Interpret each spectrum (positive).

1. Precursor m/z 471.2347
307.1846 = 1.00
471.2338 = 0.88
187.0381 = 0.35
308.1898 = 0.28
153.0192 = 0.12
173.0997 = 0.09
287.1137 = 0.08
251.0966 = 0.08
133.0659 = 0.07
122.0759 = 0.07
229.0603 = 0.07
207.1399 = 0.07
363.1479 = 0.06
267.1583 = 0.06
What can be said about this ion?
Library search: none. Formula: undetermined. RT 5.4 min.

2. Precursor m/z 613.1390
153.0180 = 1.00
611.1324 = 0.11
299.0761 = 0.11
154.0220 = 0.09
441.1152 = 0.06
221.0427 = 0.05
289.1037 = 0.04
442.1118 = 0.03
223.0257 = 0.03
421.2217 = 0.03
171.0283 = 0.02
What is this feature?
C26H29O17+; most likely C26H28O17 as [M+H]+. No structure assigned. Estimated probability 0.79. RT 3.5 min.

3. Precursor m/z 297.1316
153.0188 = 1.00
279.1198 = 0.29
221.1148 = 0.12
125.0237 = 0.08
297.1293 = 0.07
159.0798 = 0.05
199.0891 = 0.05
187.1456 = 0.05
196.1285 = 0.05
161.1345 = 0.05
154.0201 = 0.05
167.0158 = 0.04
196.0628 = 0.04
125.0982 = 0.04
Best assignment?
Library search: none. Formula: undetermined. RT 4.0 min.

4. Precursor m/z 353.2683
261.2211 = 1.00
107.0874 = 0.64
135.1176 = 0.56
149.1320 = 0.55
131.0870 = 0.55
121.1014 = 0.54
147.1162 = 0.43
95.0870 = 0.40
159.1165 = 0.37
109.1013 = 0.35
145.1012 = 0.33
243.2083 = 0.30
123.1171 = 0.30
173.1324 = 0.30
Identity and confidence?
Probably MG 18:3, C21H36O4, as [M+H]+. Estimated probability 0.83. RT 5.5 min.

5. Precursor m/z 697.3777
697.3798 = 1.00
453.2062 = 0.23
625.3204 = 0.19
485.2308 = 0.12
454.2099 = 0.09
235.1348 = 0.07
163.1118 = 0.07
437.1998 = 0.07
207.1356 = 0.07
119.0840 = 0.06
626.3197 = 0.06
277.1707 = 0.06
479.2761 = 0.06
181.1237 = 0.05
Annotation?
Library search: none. Formula: undetermined. RT 5.4 min.

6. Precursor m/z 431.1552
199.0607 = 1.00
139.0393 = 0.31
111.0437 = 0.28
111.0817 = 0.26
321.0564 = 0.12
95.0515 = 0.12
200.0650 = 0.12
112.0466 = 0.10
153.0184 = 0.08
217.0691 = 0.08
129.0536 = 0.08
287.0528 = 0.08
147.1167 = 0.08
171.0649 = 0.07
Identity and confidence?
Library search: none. Tentative formulas, best first: C20H23N4O7+ (65% of fragment height). Fragments with one fitting formula: 147.1167 C11H15+, 139.0393 C7H7O3+. RT 4.1 min.

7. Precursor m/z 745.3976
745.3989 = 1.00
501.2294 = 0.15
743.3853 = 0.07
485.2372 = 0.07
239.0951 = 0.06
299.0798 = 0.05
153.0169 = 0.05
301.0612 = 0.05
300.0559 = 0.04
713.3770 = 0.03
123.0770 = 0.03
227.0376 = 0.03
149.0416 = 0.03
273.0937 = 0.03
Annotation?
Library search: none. Formula: undetermined. RT 4.8 min.

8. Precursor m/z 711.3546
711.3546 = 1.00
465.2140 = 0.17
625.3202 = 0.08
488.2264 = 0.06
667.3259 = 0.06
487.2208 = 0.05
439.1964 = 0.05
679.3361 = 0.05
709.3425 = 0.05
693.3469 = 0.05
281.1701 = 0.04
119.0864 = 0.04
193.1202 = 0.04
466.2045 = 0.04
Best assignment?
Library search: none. Formula: undetermined. Mass differences fit H2O to 693.3469. Fragments with one fitting formula: 119.0864 C9H11+. RT 4.6 min.

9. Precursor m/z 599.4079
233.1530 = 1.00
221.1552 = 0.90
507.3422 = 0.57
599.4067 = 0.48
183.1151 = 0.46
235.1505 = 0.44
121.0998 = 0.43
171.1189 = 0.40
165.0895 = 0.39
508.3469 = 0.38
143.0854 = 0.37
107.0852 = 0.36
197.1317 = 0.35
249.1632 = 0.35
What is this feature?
Ion formula probably C40H55O4+. A better scan would help confirm this. RT 5.9 min.

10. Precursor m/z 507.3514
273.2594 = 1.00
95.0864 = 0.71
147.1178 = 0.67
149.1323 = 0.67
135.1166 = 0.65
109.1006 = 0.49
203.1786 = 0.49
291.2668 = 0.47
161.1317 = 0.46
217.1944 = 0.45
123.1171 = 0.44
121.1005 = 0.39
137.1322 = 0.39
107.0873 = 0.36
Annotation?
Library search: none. Formula: undetermined. Fragments with one fitting formula: 149.1323 C11H17+, 147.1178 C11H15+, 137.1322 C10H17+, 135.1166 C10H15+, 123.1171 C9H15+, 121.1005 C9H13+, 109.1006 C8H13+, 95.0864 C7H11+. RT 4.3 min.

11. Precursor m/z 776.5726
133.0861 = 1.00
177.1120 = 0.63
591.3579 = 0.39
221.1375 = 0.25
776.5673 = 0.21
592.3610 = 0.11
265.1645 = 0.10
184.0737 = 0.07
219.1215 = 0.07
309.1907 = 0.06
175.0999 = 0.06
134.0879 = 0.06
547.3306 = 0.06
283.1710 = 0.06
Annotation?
C38H82NO14+; most likely C38H78O14 as [M+NH4]+. No structure assigned. Estimated probability 0.75. RT 6.4 min.
Chance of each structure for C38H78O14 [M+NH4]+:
  CCCCCCCCCCCCOCCOCCOCCOCCOCCOCCOCCOCCOCCOCCOCCOCCOCCO: 0.43
  something else: 0.57

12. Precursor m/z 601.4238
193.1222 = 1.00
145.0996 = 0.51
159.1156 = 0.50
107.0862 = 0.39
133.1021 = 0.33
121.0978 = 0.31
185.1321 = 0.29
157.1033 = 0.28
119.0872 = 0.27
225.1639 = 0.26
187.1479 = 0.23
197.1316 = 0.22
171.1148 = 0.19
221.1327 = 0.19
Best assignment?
Ion formula C40H57O4+; adduct and structure open. RT 6.9 min.

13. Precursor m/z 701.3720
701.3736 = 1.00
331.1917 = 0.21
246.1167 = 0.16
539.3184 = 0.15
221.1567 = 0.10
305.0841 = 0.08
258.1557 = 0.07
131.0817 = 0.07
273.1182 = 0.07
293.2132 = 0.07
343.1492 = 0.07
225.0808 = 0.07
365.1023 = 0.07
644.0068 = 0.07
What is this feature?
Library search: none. Tentative formulas, best first: C38H47F2N8O3+ (91% of fragment height). Mass differences fit C6H10O5 to 539.3184. Fragments with one fitting formula: 131.0817 C5H11N2O2+. RT 5.7 min.

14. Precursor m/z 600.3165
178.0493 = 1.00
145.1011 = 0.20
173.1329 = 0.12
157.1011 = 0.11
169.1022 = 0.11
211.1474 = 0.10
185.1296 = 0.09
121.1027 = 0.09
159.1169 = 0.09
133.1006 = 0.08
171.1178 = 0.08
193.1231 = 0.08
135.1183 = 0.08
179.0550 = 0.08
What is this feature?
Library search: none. Formula: undetermined. Fragments with one fitting formula: 173.1329 C13H17+, 171.1178 C13H15+, 169.1022 C13H13+, 159.1169 C12H15+, 157.1011 C12H13+, 145.1011 C11H13+, 133.1006 C10H13+. RT 6.7 min.

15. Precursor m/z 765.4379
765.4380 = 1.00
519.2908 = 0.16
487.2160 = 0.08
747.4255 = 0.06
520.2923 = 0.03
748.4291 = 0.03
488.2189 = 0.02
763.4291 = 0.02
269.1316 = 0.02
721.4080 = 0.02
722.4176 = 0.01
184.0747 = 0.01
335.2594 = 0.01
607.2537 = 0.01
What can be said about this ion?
C39H66NaO13+; most likely C39H66O13 as [M+Na]+. No structure assigned. Estimated probability 0.80. RT 6.2 min.

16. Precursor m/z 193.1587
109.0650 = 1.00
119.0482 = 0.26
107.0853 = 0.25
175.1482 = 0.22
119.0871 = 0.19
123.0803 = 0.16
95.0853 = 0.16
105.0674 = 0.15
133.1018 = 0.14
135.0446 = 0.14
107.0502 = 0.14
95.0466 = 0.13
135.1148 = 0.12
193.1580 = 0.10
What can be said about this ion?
C13H21O+; most likely C13H20O as [M+H]+. No structure assigned. Estimated probability 0.83. RT 5.9 min.

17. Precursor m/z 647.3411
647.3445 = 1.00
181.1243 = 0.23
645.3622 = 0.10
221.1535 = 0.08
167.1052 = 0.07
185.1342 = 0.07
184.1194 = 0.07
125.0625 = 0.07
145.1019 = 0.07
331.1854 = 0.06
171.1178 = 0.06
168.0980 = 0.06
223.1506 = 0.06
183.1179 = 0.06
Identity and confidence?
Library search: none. Formula: undetermined. Fragments with one fitting formula: 171.1178 C13H15+, 145.1019 C11H13+. RT 5.7 min.

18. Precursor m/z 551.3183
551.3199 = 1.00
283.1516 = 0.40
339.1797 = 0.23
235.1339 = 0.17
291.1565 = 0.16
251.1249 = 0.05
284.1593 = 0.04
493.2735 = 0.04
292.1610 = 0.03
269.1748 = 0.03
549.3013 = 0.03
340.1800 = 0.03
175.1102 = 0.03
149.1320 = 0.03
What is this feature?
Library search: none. Formula: undetermined. Fragments with one fitting formula: 149.1320 C11H17+. RT 5.5 min.

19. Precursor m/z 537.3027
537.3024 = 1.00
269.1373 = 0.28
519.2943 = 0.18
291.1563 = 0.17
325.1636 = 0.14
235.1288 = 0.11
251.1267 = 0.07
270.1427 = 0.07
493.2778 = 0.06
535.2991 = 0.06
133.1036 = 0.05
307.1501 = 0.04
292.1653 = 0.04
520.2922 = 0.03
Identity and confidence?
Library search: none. Formula: undetermined. Mass differences fit H2O to 519.2943. RT 5.1 min.

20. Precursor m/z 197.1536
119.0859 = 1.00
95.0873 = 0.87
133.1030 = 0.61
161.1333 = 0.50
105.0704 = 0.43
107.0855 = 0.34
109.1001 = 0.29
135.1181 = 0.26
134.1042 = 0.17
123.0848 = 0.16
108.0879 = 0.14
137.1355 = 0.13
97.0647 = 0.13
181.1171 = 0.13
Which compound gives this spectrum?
C12H21O2+; most likely C12H20O2 as [M+H]+. No structure assigned. RT 4.4 min.

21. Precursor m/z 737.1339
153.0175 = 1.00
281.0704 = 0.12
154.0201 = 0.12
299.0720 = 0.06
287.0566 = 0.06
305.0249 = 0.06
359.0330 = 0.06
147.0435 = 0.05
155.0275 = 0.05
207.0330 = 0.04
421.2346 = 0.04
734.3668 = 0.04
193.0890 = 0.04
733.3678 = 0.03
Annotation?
Ion formula probably C35H29O18+. Estimated probability 0.57. RT 4.1 min.

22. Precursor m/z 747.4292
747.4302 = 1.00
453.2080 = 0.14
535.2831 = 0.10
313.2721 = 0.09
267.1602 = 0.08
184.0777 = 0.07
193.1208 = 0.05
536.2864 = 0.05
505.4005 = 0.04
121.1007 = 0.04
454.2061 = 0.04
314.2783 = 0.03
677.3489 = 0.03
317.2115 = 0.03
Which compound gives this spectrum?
Ion formula probably C39H64NaO12+. This ion alone may not settle the call. RT 6.2 min.

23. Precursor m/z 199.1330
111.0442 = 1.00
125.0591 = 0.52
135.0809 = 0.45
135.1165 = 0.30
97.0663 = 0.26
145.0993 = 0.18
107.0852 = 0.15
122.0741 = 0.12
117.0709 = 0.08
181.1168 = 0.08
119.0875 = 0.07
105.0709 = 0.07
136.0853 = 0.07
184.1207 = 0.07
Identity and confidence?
Ion formula probably C11H19O3+. This ion alone may not settle the call. Estimated probability 0.89. RT 4.5 min.

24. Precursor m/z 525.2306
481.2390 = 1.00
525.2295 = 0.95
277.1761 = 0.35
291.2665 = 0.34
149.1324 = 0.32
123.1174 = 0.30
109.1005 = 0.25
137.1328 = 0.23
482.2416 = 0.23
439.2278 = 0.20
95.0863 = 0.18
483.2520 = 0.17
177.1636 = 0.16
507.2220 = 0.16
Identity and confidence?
Ion formula probably C24H38NaO11+. Estimated probability 0.59. RT 3.8 min.

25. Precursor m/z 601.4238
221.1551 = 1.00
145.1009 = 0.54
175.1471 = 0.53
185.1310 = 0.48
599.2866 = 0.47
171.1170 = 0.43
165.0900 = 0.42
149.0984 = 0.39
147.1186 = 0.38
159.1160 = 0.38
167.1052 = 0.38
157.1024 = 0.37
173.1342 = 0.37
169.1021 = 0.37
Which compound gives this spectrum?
Ion formula C40H57O4+; adduct and structure open. RT 6.5 min.

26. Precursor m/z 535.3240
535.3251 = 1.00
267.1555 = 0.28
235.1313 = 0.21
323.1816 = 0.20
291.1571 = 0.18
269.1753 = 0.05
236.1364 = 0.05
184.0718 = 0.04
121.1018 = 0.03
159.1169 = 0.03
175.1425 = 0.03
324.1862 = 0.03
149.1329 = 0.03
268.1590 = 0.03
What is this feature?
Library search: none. Formula: undetermined. Fragments with one fitting formula: 159.1169 C12H15+, 149.1329 C11H17+, 121.1018 C9H13+. RT 6.3 min.

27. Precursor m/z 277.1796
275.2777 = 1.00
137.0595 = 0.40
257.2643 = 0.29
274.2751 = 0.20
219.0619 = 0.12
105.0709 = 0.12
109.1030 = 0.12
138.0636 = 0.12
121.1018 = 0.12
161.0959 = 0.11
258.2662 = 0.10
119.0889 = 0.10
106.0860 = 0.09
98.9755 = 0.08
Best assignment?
Ion formula probably C17H25O3+. Much of the strong signal is not assigned to this ion. RT 4.9 min.

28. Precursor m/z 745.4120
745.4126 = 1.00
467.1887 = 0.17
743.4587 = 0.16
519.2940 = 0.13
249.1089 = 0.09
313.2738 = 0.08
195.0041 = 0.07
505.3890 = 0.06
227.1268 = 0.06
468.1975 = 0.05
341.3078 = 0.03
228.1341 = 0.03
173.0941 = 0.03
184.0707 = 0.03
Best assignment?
Ion formula probably C39H62NaO12+. Estimated probability 0.68. RT 6.8 min.

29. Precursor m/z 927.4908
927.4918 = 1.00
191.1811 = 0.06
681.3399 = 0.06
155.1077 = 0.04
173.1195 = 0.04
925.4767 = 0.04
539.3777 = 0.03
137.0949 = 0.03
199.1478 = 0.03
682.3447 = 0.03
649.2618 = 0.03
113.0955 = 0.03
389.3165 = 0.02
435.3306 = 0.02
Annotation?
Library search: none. Formula: undetermined. RT 5.7 min.

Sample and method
Sample origin: Acer (maple)
Mass spectrometer: maXis
Study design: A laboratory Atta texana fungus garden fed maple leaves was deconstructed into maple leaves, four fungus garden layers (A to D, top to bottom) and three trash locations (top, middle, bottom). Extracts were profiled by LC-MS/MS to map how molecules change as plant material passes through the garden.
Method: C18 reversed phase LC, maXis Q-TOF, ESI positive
Extract: dichloromethane-methanol (2:1)
Material: maple leaves
Dataset: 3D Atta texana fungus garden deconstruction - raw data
